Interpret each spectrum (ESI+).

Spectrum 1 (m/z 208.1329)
91.0569(5)
130.0666(4)
131.0703(4)
132.0813(12) <C9H10N+ loss of C3H8O2>
134.0936(5)
146.0951(7)
147.0679(8)
147.1032(5)
160.0737(11)
162.0881(11)
174.0894(20)
175.0968(36)
190.0870(5)
190.1219(100) <C12H16NO+ loss of H2O>
208.1329(11) <C12H18NO2+ (precursor)>
Assignment: Best ion formula, uncertain: C12H18NO2+. The call may need more than this one scan. Observed at 2.9 min.

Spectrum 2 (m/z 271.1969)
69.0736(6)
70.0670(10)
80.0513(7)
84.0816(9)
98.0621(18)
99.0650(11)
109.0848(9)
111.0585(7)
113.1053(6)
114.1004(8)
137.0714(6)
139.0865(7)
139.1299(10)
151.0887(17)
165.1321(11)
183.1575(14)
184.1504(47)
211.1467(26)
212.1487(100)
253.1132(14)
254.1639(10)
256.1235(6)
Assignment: Best ion formula, uncertain: C12H24N5O2+. The selected precursor is its M+1 isotope peak. Observed at 2.9 min.

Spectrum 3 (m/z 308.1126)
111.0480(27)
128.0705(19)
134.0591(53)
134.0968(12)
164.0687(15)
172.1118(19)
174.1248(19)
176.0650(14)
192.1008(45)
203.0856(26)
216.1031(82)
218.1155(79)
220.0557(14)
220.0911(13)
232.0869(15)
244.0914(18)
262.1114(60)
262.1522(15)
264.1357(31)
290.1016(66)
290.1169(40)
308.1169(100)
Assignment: Candidate ion formulas, none certain: C15H18NO6+ (45% of fragment height). Top candidate: [M+H]+ of C15H17NO6. Under C15H18NO6+: peaks explained: 290.1016 C15H16NO5+, 216.1031 C13H14NO2+, 192.1008 C11H14NO2+, 172.1118 C12H14N+, 134.0968 C9H12N+, 128.0705 C6H10NO2+. Precursor loses H2O to 290.1016. Observed at 2.9 min.

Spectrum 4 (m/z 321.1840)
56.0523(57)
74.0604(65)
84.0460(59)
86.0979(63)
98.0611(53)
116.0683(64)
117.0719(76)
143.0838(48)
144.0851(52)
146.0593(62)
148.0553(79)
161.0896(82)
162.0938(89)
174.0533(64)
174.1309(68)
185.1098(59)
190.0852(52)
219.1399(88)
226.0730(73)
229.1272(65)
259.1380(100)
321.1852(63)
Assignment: Best ion formula, uncertain: C13H26N3O6+. The selected precursor is its M+1 isotope peak. Observed at 2.9 min.

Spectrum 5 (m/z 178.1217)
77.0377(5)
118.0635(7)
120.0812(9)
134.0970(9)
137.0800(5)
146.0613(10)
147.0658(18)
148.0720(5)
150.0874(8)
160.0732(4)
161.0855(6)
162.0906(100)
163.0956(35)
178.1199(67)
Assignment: Low-mass fragments fit 134.0970 C9H12N+, 120.0812 C8H10N+. Observed at 2.9 min.

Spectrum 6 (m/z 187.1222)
67.0552(4) <C5H7+>
78.0349(14) <C5H4N+>
80.0516(6)
104.0500(10) <C7H6N+ loss of C5H9N>
105.0453(6) <C6H5N2+ loss of C6H10>
106.0647(6) <C7H8N+ loss of C5H7N>
108.0814(4) <C7H10N+ loss of C5H5N>
117.0571(5) <C8H7N+•>
118.0653(3) <C8H8N+ loss of C4H7N>
130.0661(4) <C9H8N+ loss of C3H7N>
132.0802(10) <C9H10N+ loss of C3H5N>
145.0752(11) <C9H9N2+ loss of C3H6>
146.0794(3)
154.0645(8)
155.0702(4)
157.0758(4) <C10H9N2+ loss of C2H6>
159.0904(3)
168.0807(4)
170.0951(11)
171.0938(6)
172.0993(7) <C11H12N2+•>
187.1225(100) <C12H15N2+ (precursor)>
Assignment: Best ion formula, uncertain: C12H15N2+. Observed at 2.9 min.

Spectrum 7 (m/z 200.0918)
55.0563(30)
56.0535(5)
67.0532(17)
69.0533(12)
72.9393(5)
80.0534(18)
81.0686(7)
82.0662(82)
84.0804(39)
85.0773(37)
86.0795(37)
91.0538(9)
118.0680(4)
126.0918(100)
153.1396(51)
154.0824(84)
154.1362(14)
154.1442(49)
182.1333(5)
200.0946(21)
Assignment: Best ion formula, uncertain: C9H14NO4+. Observed at 2.9 min.

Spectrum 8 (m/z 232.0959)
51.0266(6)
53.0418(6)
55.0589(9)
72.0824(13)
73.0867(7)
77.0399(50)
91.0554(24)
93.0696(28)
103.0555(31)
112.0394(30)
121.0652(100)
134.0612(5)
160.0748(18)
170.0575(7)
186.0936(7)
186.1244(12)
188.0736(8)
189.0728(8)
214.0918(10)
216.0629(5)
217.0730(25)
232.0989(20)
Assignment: Low-mass fragments fit 112.0394 C5H6NO2+, 103.0555 C8H7+, 93.0696 C7H9+, 91.0554 C7H7+. Possible markers: 91.0554 (benzyl or tropylium). Observed at 2.9 min.

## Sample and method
Source given for the study: vinegar
Acquired on: Agilent 5977B,  TripleTOF5600
Material: commercial vinegar
Study: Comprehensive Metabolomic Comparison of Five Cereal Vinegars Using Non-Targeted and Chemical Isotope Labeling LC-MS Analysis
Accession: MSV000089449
